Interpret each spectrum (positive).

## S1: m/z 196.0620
# top (above 70% of base peak)
138.068 [C8H10O2+•]
# high (30-70%)
136.042, 108.045 [C6H6NO+ (C3H4O3 lost)]
# mid (10-30%)
107.052, 178.052 [C9H8NO3+ (H2O lost)], 110.073, 80.051
# low (below 10%)
135.044 [C8H7O2+ (CH3NO2 lost)], 137.043, 109.048, 136.020, 179.052, 123.045 [C7H7O2+ (C2H3NO2 lost)], 154.051 [C7H8NO3+ (C2H2O lost)], 178.012, 105.074, 100.070, 150.054, 108.022, 81.044
Annotation?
Tentatively N-Acetyl Mesalazine, CC(=O)Nc1ccc(O)c(C(=O)O)c1 (C9H9NO4, [M+H]+). RT = 0.7 min.
Candidates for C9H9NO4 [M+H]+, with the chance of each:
  N-Acetyl Mesalazine, CC(=O)Nc1ccc(O)c(C(=O)O)c1 (57%)
  4-acetamidosalicylic acid, CC(=O)Nc1ccc(C(=O)O)c(O)c1 (4%)
  something else (39%)

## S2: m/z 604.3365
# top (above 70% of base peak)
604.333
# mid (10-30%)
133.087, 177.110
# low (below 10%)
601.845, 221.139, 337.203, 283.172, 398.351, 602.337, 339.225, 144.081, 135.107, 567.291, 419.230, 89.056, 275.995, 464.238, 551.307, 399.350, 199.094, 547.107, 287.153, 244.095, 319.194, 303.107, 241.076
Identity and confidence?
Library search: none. Formula: undetermined. Fragments with one fitting formula: 144.081 C10H10N+, 133.087 C6H13O3+. Possible markers: 133.087 (polyethylene glycol unit). RT = 2.8 min

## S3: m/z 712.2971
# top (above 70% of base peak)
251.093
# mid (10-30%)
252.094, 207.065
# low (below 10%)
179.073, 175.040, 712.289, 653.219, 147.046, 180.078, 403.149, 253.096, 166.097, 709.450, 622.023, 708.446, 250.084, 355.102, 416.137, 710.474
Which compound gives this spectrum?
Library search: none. Tentative formulas, best first: C37H46NO13+, score 0.13. RT = 3.0 min

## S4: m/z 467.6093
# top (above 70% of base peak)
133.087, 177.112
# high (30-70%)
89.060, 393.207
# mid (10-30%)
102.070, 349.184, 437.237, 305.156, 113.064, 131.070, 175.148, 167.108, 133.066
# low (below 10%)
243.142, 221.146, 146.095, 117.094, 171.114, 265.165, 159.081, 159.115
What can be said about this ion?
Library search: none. Formula: undetermined. Fragments with one fitting formula: 133.087 C6H13O3+, 89.060 C4H9O2+. Possible markers: 133.087 (polyethylene glycol unit), 89.060 (polyethylene glycol unit). RT = 3.1 min

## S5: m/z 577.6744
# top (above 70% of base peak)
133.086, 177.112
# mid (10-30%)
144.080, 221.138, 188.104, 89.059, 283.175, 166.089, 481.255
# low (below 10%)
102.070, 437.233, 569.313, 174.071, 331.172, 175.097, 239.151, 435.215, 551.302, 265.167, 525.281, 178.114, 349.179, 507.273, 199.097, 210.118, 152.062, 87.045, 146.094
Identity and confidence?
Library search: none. Formula: undetermined. Fragments with one fitting formula: 89.059 C4H9O2+, 87.045 C4H7O2+. Possible markers: 89.059 (polyethylene glycol unit). RT = 3.3 min

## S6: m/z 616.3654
# top (above 70% of base peak)
133.085
# high (30-70%)
177.113 [C8H17O4+]
# mid (10-30%)
437.238 [C20H37O10+], 89.060 [C4H9O2+], 146.093 [C5H12N3O2+], 221.140 [C10H21O5+], 175.099 [C11H13NO+•]
# low (below 10%)
569.317, 613.344, 339.221, 611.312, 305.151 [C16H21N2O4+], 102.068, 131.052, 151.098 [C6H15O4+], 134.090, 393.208, 117.089, 435.209 [C16H35O13+], 283.175, 349.176, 199.096, 345.146, 539.981, 375.202 [C13H31N2O10+], 239.153, 309.182 [C16H25N2O4+], 558.016
Best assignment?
Ion formula probably C26H54N3O13+. RT = 3.4 min.
Candidates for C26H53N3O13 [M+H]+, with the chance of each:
  [N-]=[N+]=NCCOCCOCCOCCOCCOCCOCCOCCOCCOCCOCCOCCOCCO (40%)
  something else (60%)

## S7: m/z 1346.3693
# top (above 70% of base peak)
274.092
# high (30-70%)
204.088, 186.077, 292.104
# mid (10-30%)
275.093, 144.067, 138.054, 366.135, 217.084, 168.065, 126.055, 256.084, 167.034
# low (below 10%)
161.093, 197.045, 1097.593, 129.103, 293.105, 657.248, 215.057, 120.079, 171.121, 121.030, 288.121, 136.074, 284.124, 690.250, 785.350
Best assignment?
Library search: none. Formula: undetermined. Fragments with one fitting formula: 144.067 C6H10NO3+, 129.103 C6H13N2O+. RT = 4.2 min

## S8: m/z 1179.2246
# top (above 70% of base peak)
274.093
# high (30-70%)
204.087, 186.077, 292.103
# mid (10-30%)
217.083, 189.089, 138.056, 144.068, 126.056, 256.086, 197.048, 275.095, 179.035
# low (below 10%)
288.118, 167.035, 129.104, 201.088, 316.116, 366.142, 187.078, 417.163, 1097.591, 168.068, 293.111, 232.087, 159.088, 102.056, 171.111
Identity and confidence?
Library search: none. Formula: undetermined. Fragments with one fitting formula: 129.104 C6H13N2O+, 126.056 C6H8NO2+. RT = 4.3 min

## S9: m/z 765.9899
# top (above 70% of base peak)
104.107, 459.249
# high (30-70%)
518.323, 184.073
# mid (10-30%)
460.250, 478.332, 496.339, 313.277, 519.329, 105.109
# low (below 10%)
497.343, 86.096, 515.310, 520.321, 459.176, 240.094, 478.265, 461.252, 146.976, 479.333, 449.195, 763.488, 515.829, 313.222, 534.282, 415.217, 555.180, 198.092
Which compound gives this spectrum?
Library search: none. Formula: undetermined. Fragments with one fitting formula: 104.107 C5H14NO+, 86.096 C5H12N+. Possible markers: 104.107 (choline). RT = 7.1 min

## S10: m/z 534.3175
# top (above 70% of base peak)
534.318 [C26H49NO8P+ precursor]
# mid (10-30%)
184.075 [C5H15NO4P+], 516.307 [C26H47NO7P+ (H2O lost)]
# low (below 10%)
104.110, 213.164 [C16H21+], 459.212, 131.008, 152.071 [C8H10NO2+], 295.027, 524.326, 149.019
What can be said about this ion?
A weak lead: PC 18:2, C26H48NO8P, [M+H]+. This scan alone may not settle the call. RT = 8.2 min

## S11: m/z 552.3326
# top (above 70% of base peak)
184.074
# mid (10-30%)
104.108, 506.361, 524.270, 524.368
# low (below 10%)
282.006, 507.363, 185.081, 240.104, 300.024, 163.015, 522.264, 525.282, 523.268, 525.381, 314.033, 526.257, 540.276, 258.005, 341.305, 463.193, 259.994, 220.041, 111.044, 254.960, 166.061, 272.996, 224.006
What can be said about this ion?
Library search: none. Tentative formulas, best first: C26H51NO9P+, score 0.09. Fragments with one fitting formula: 104.108 C5H14NO+. Possible markers: 104.108 (choline). RT = 8.5 min

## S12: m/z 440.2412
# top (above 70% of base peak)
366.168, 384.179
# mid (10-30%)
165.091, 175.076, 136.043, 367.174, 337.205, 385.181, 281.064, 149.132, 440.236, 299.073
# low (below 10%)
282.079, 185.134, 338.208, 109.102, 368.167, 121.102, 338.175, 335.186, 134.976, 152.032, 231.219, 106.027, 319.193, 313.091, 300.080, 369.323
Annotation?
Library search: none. Formula: undetermined. Neutral losses: C4H8 to 384.179. Fragments with one fitting formula: 121.102 C9H13+, 109.102 C8H13+. RT = 9.5 min

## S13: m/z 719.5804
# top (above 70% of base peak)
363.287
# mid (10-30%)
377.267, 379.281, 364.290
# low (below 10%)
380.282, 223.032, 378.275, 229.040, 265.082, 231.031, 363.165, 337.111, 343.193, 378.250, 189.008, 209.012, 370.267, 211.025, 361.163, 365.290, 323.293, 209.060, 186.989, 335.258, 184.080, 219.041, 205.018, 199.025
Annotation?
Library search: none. Tentative formulas, best first: C39H79N2O9+, score 0.12. RT = 10.6 min

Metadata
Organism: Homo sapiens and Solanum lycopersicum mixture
Mass spectrometer: maXis
This injection: serum percent: 75; material: mixture of human serum (NIST SRM 1950), human fecal extracts and tomato seedling extract; extract: 70/30 methanol/water, SPE Oasis HLB
Dataset: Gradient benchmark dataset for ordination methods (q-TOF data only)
